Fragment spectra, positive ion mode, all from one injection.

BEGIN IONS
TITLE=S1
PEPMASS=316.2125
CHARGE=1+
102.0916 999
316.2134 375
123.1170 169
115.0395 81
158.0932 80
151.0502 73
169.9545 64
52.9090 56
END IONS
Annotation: Likely formula C16H29NO5 ([M+H]+, ion C16H30NO5+). Observed at 1.7 min.
Peaks:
- 102.0916 = C5H12NO+
- 115.0395 = C5H7O3+
- 123.1170 = C9H15+ (loss of C7H15NO5)
- 316.2134 = C16H30NO5+ precursor
Possible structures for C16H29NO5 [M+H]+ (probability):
- COC(=O)CCC(=O)OCCN1C(C)(C)CC(O)CC1(C)C, p=0.11
- CC1(C)CC(OC(=O)CCCC(=O)O)CC(C)(C)N1CCO (in silico), p=0.03
- COC(=O)CCC(=O)OC1CC(C)(C)N(CCO)C(C)(C)C1 (in silico), p=0.03
- other, p=0.83

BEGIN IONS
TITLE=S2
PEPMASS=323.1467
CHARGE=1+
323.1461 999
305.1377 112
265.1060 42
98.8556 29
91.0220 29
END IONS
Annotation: Ion formula probably C15H24NaO6+. Observed at 1.8 min.

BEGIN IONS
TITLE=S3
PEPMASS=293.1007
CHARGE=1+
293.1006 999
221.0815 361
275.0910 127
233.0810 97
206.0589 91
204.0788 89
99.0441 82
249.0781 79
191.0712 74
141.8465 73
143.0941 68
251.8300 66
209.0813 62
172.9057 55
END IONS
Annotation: Losses from the precursor: H2O to 275.0910. Small ions: 99.0441 C5H7O2+. Observed at 2.0 min.

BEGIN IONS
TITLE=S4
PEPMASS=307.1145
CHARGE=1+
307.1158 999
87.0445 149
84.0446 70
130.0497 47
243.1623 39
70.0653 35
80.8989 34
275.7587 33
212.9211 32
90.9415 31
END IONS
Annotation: Small ions: 130.0497 C5H8NO3+, 87.0445 C4H7O2+, 84.0446 C4H6NO+, 70.0653 C4H8N+. Observed at 2.1 min.

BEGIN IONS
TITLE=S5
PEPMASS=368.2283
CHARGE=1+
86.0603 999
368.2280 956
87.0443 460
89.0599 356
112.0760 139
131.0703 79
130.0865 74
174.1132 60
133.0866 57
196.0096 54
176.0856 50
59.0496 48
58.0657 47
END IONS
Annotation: Ion formula probably C16H34NO8+. Observed at 2.2 min.
Peaks:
- 58.0657 = C3H8N+
- 59.0496 = C3H7O+
- 86.0603 = C4H8NO+
- 87.0443 = C4H7O2+
- 89.0599 = C4H9O2+
- 112.0760 = C6H10NO+
- 130.0865 = C6H12NO2+
- 131.0703 = C6H11O3+
- 133.0866 = C6H13O3+
- 174.1132 = C8H16NO3+ (loss of C8H18O5)
- 368.2280 = C16H34NO8+ precursor
Possible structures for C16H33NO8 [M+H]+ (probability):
- NCCCC(=O)OCCOCCOCCOCCOCCOCCO, p=0.23
- CC(=O)NCCOCCOCCOCCOCCOCCOCCO (in silico), p=0.05
- other, p=0.72

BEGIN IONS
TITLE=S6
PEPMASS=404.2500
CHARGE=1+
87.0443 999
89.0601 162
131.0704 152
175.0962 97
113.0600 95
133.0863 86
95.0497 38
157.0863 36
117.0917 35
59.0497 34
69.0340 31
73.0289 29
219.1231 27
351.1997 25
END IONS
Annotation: Ion formula probably C16H38NO10+. This ion alone may not settle the call. Observed at 2.2 min.
Peaks:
- 87.0443 = C4H7O2+
- 89.0601 = C4H9O2+
- 113.0600 = C6H9O2+
- 131.0704 = C6H11O3+
- 133.0863 = C6H13O3+
- 175.0962 = C8H15O4+

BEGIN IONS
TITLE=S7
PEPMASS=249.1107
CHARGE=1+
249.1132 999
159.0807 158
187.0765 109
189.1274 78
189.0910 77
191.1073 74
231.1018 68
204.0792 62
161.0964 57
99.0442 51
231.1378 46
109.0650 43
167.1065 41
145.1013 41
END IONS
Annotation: Small ions: 145.1013 C11H13+, 109.0650 C7H9O+, 99.0442 C5H7O2+. Observed at 2.2 min.

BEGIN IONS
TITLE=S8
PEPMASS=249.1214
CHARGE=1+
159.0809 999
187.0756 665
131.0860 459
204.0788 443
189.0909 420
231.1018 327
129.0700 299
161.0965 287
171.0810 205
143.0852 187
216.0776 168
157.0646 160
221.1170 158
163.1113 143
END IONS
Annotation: Small ions: 157.0646 C11H9O+, 143.0852 C11H11+. Observed at 2.3 min.

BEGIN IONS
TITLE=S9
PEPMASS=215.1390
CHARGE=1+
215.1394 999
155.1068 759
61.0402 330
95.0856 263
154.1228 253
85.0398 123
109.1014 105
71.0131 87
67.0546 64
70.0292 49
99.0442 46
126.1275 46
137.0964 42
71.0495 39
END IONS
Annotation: [M+H]+ of C10H18N2O3; best candidate, uncertain: Dethiobiotin, CC1NC(=O)NC1CCCCCC(=O)O. Observed at 2.4 min.
Peaks:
- 67.0546 = C5H7+ (loss of C5H12N2O3)
- 70.0292 = C3H4NO+ (loss of C7H15NO2)
- 71.0131 = C3H3O2+ (loss of C7H16N2O)
- 71.0495 = C4H7O+ (loss of C6H12N2O2)
- 85.0398 = C3H5N2O+ (loss of C7H14O2)
- 95.0856 = C7H11+ (loss of C3H8N2O3)
- 99.0442 = C5H7O2+ (loss of C5H12N2O)
- 109.1014 = C8H13+ (loss of C2H6N2O3)
- 126.1275 = C8H16N+ (loss of C2H3NO3)
- 137.0964 = C9H13O+ (loss of CH6N2O2)
- 154.1228 = C9H16NO+ (loss of CH3NO2)
- 155.1068 = C9H15O2+ (loss of CH4N2O)
- 215.1394 = C10H19N2O3+ precursor
Possible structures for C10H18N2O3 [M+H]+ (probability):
- Dethiobiotin, CC1NC(=O)NC1CCCCCC(=O)O, p=0.59
- other, p=0.41

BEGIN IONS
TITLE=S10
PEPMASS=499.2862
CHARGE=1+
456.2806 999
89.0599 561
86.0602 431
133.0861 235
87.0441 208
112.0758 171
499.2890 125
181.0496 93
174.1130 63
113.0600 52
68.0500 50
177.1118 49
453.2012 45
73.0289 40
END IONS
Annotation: Losses from the precursor: HNCO to 456.2806. Small ions: 174.1130 C8H16NO3+, 133.0861 C6H13O3+, 113.0600 C6H9O2+, 112.0758 C6H10NO+, 89.0599 C4H9O2+, 87.0441 C4H7O2+, 86.0602 C4H8NO+. Candidate ion formulas, none certain: C21H43N2O11+ (87% of fragment height). Observed at 2.4 min.

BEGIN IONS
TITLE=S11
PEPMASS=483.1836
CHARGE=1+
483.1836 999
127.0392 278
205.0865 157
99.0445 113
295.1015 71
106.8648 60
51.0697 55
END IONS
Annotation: Likely CC(CCc1ccc(O)cc1)OC1OC(COC2OCC(O)(CO)C2O)C(O)C(O)C1O or a close isomer (C21H32O11, [M+Na]+). This ion alone may not settle the call. Observed at 2.5 min.
Peaks:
- 99.0445 = C5H7O2+
- 127.0392 = C6H7O3+
- 205.0865 = C12H13O3+
- 483.1836 = C21H32NaO11+ precursor

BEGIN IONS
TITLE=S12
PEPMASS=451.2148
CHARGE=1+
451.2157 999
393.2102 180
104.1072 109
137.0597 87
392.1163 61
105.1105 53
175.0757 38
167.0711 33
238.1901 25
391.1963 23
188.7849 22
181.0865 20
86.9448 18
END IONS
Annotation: Likely formula C18H36O11 ([M+Na]+, ion C18H36NaO11+). This scan alone may not settle the call. Observed at 2.5 min.
Peaks:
- 137.0597 = C8H9O2+
- 167.0711 = C9H11O3+
- 175.0757 = C11H11O2+
- 181.0865 = C10H13O3+
- 391.1963 = C18H31O9+ (loss of H5NaO2)
- 393.2102 = C16H34NaO9+ (loss of C2H2O2)
- 451.2157 = C18H36NaO11+ precursor

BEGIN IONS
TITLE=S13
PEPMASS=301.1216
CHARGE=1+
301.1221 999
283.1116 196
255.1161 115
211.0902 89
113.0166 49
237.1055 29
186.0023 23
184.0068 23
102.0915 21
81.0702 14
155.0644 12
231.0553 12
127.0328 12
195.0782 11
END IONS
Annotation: Losses from the precursor: H2O to 283.1116, CH2O2 to 255.1161, CH2O2 + H2O to 237.1055. Candidate ion formulas, none certain: C13H21N2O4S+ (73% of fragment height). Top candidate: [M+H]+ of C13H20N2O4S. Assuming C13H21N2O4S+: fragments: 283.1116 C13H19N2O3S+, 255.1161 C12H19N2O2S+, 237.1055 C12H17N2OS+, 211.0902 C10H15N2OS+, 184.0068 C7H6NO3S+, 155.0644 C7H11N2S+, 127.0328 C5H7N2S+, 113.0166 C4H5N2S+, 102.0915 C5H12NO+, 81.0702 C6H9+. Observed at 2.5 min.

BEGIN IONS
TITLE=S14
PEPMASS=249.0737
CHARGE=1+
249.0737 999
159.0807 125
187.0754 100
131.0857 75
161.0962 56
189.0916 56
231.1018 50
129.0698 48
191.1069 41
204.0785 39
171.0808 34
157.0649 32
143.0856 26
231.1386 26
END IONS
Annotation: Ion formula probably C11H14NaO5+. This ion alone may not settle the call. Observed at 2.5 min.

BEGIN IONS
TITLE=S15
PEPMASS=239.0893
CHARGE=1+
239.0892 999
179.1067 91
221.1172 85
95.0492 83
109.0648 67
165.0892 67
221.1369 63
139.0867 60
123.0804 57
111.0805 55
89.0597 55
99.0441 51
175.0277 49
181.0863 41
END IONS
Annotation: Ion formula probably C10H16NaO5+. This scan alone may not settle the call. Observed at 2.5 min.
Peaks:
- 89.0597 = C4H9O2+ (loss of C6H7NaO3)
- 95.0492 = C6H7O+ (loss of C4H9NaO4)
- 99.0441 = C5H7O2+ (loss of C5H9NaO3)
- 109.0648 = C7H9O+ (loss of C3H7NaO4)
- 111.0805 = C7H11O+ (loss of C3H5NaO4)
- 123.0804 = C8H11O+ (loss of C2H5NaO4)
- 165.0892 = C8H14NaO2+ (loss of C2H2O3)
- 181.0863 = C10H13O3+ (loss of H3NaO2)
- 239.0892 = C10H16NaO5+ precursor

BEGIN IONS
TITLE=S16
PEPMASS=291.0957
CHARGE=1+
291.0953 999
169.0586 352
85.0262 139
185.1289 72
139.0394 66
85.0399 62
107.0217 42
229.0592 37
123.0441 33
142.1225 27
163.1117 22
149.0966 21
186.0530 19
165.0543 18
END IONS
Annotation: Likely formula C12H16N2O5 ([M+Na]+, ion C12H16N2NaO5+). Observed at 2.6 min.
Peaks:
- 85.0262 = C2H6NaO2+
- 85.0399 = C3H5N2O+
- 107.0217 = C3H4N2NaO+ (loss of C9H12O4)
- 123.0441 = C7H7O2+ (loss of C5H9N2NaO3)
- 139.0394 = C7H7O3+ (loss of C5H9N2NaO2)
- 149.0966 = C10H13O+ (loss of C2H3N2NaO4)
- 163.1117 = C11H15O+ (loss of CHN2NaO4)
- 165.0543 = C9H9O3+ (loss of C3H7N2NaO2)
- 169.0586 = C5H10N2NaO3+ (loss of C7H6O2)
- 186.0530 = C9H9NNaO2+ (loss of C3H7NO3)
- 229.0592 = C10H10N2NaO3+ (loss of C2H6O2)
- 291.0953 = C12H16N2NaO5+ precursor

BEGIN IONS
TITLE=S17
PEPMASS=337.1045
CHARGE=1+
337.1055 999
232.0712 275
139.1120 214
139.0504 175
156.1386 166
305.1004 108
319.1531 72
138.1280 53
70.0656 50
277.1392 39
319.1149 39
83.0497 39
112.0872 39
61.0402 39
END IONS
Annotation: Small ions: 139.1120 C9H15O+, 139.0504 C6H7N2O2+, 138.1280 C9H16N+, 112.0872 C5H10N3+, 83.0497 C5H7O+, 70.0656 C4H8N+. Observed at 2.6 min.

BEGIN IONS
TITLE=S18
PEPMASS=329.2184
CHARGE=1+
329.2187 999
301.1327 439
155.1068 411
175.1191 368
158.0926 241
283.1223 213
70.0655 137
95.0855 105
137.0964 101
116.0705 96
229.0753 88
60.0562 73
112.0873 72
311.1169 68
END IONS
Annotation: Likely formula C15H28N4O4 ([M+H]+, ion C15H29N4O4+). Likely class: Carboxylic acids and derivatives. Observed at 2.7 min.
Peaks:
- 70.0655 = C4H8N+
- 95.0855 = C7H11+
- 112.0873 = C5H10N3+
- 116.0705 = C5H10NO2+
- 137.0964 = C9H13O+ (loss of C6H16N4O3)
- 155.1068 = C9H15O2+ (loss of C6H14N4O2)
- 158.0926 = C6H12N3O2+ (loss of C9H17NO2)
- 175.1191 = C6H15N4O2+ (loss of C9H14O2)
- 329.2187 = C15H29N4O4+ precursor

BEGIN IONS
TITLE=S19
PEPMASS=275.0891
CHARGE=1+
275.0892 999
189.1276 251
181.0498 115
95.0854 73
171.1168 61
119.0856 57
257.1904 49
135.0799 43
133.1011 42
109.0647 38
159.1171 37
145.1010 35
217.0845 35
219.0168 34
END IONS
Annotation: Ion formula probably C13H16NaO5+. Observed at 2.8 min.
Peaks:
- 95.0854 = C7H11+ (loss of C6H5NaO5)
- 109.0647 = C7H9O+ (loss of C6H7NaO4)
- 119.0856 = C9H11+ (loss of C4H5NaO5)
- 133.1011 = C10H13+ (loss of C3H3NaO5)
- 135.0799 = C9H11O+ (loss of C4H5NaO4)
- 145.1010 = C11H13+ (loss of C2H3NaO5)
- 181.0498 = C9H9O4+ (loss of C4H7NaO)
- 217.0845 = C11H14NaO3+ (loss of C2H2O2)
- 275.0892 = C13H16NaO5+ precursor

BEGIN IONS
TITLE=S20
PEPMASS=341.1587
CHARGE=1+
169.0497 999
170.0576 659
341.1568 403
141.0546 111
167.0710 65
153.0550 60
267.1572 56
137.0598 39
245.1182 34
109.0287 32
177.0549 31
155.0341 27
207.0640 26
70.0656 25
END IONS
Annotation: Small ions: 169.0497 C8H9O4+, 167.0710 C9H11O3+, 153.0550 C8H9O3+, 141.0546 C7H9O3+. Candidate ion formulas, none certain: C17H25O7+ (83% of fragment height). Observed at 3.0 min.

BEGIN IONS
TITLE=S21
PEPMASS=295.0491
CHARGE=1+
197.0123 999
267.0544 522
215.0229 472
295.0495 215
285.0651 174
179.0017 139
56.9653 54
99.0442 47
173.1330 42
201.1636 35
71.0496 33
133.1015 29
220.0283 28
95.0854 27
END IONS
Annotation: Likely metal adduct ion. This scan alone may not settle the call. Observed at 3.1 min.

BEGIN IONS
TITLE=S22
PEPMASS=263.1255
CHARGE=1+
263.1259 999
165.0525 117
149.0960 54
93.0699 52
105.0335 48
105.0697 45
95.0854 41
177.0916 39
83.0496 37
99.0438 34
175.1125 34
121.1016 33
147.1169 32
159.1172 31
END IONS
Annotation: Ion formula probably C13H20NaO4+. Observed at 3.1 min.
Peaks:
- 83.0496 = C5H7O+ (loss of C8H13NaO3)
- 93.0699 = C7H9+ (loss of C6H11NaO4)
- 95.0854 = C7H11+ (loss of C6H9NaO4)
- 99.0438 = C5H7O2+ (loss of C8H13NaO2)
- 105.0335 = C7H5O+ (loss of C6H15NaO3)
- 105.0697 = C8H9+ (loss of C5H11NaO4)
- 121.1016 = C9H13+ (loss of C4H7NaO4)
- 147.1169 = C11H15+ (loss of C2H5NaO4)
- 149.0960 = C10H13O+ (loss of C3H7NaO3)
- 159.1172 = C12H15+ (loss of CH5NaO4)
- 165.0525 = C7H10NaO3+ (loss of C6H10O)
- 175.1125 = C12H15O+ (loss of CH5NaO3)
- 177.0916 = C11H13O2+ (loss of C2H7NaO2)
- 263.1259 = C13H20NaO4+ precursor

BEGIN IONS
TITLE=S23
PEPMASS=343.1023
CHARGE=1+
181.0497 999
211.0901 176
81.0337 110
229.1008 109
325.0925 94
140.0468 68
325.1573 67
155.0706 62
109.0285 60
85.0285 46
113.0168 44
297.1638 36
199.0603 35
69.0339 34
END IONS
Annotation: [M+H-H2O]+ of C15H20O10; a weak lead is COc1cc(C(=O)OCC2OC(O)C(O)C(O)C2O)cc(OC)c1O or something close to it. Observed at 3.1 min.
Peaks:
- 81.0337 = C5H5O+
- 85.0285 = C4H5O2+
- 109.0285 = C6H5O2+
- 155.0706 = C8H11O3+ (loss of C7H8O6)
- 181.0497 = C9H9O4+ (loss of C6H10O5)
- 325.0925 = C15H17O8+ (loss of H2O)
Possible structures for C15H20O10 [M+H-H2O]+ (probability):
- COc1cc(C(=O)OCC2OC(O)C(O)C(O)C2O)cc(OC)c1O, p=0.62
- Benzoic acid + 1O, 2MeO, O-Hex, COc1cc(C(=O)OC2OC(CO)C(O)C(O)C2O)cc(OC)c1O, p=0.04
- other, p=0.34

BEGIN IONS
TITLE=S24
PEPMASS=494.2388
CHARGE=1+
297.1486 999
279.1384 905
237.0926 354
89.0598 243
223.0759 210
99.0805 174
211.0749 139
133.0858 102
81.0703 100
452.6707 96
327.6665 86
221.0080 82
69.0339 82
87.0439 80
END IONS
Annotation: [M+NH4]+ of C25H32O9; a weak lead is OCC1OC(OC2CCc3ccc(O)c(c3)-c3cc(ccc3O)CCC(O)C2)C(O)C(O)C1O or something close to it. Observed at 3.1 min.
Peaks:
- 69.0339 = C4H5O+
- 81.0703 = C6H9+
- 87.0439 = C4H7O2+
- 89.0598 = C4H9O2+
- 99.0805 = C6H11O+
- 133.0858 = C6H13O3+
- 211.0749 = C14H11O2+
- 223.0759 = C15H11O2+
- 297.1486 = C19H21O3+ (loss of C6H15NO6)
Possible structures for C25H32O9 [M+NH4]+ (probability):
- OCC1OC(OC2CCc3ccc(O)c(c3)-c3cc(ccc3O)CCC(O)C2)C(O)C(O)C1O, p=0.25
- other, p=0.75

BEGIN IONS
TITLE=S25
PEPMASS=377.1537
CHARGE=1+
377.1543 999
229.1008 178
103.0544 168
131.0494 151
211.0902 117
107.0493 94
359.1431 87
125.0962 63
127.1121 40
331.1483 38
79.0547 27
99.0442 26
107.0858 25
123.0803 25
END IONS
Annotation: Losses from the precursor: H2O to 359.1431, CH2O2 to 331.1483. Small ions: 127.1121 C8H15O+, 125.0962 C8H13O+, 123.0803 C8H11O+, 107.0858 C8H11+, 107.0493 C7H7O+, 103.0544 C8H7+, 99.0442 C5H7O2+, 79.0547 C6H7+. Candidate ion formulas, none certain: C19H25N2O4S+ (100% of fragment height). Observed at 3.2 min.

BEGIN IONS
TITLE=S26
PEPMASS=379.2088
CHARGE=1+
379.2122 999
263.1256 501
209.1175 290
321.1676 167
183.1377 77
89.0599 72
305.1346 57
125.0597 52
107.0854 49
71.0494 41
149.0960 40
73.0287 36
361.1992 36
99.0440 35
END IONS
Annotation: Small ions: 149.0960 C10H13O+, 125.0597 C7H9O2+, 107.0854 C8H11+, 99.0440 C5H7O2+, 89.0599 C4H9O2+, 73.0287 C3H5O2+, 71.0494 C4H7O+. Observed at 3.3 min.

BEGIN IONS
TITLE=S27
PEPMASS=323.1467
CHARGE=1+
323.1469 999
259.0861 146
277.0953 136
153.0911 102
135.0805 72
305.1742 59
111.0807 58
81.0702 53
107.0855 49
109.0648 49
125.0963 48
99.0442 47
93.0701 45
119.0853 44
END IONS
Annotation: The ion is C15H24NaO6+. This ion alone may not settle the call. Observed at 3.3 min.
Peaks:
- 81.0702 = C6H9+
- 93.0701 = C7H9+
- 99.0442 = C5H7O2+
- 107.0855 = C8H11+
- 109.0648 = C7H9O+
- 111.0807 = C7H11O+
- 119.0853 = C9H11+
- 125.0963 = C8H13O+ (loss of C7H11NaO5)
- 135.0805 = C9H11O+ (loss of C6H13NaO5)
- 153.0911 = C9H13O2+ (loss of C6H11NaO4)
- 323.1469 = C15H24NaO6+ precursor

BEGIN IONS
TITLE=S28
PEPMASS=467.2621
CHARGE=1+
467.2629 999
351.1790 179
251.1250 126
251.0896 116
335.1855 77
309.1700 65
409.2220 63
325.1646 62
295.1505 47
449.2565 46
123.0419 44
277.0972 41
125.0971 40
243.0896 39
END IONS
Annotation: Likely formula C23H40O8 ([M+Na]+, ion C23H40NaO8+). Observed at 3.3 min.
Peaks:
- 123.0419 = C5H8NaO2+
- 125.0971 = C8H13O+
- 251.0896 = C11H16NaO5+
- 251.1250 = C12H20NaO4+
- 309.1700 = C17H25O5+ (loss of C6H15NaO3)
- 325.1646 = C17H25O6+ (loss of C6H15NaO2)
- 351.1790 = C17H28NaO6+ (loss of C6H12O2)
- 467.2629 = C23H40NaO8+ precursor

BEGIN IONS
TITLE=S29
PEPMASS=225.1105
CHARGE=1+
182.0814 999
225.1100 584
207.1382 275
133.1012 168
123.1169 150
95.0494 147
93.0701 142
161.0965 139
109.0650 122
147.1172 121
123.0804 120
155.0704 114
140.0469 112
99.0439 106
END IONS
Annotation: Ion formula probably C10H18NaO4+. Observed at 3.3 min.

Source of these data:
Species: Homo sapiens
MS platform: Q Exactive
Study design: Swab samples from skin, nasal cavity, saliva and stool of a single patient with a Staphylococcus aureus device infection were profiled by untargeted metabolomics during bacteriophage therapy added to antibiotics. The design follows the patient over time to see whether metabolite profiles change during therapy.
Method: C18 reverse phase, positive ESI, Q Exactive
Material: skin swab
Time: day 7
Treatment: bacteriophage therapy with antibiotics
Extract: ethanol-water (1:1)
Clinical group: Staphylococcus aureus device infection
Dataset: Bacteriophage
Tags: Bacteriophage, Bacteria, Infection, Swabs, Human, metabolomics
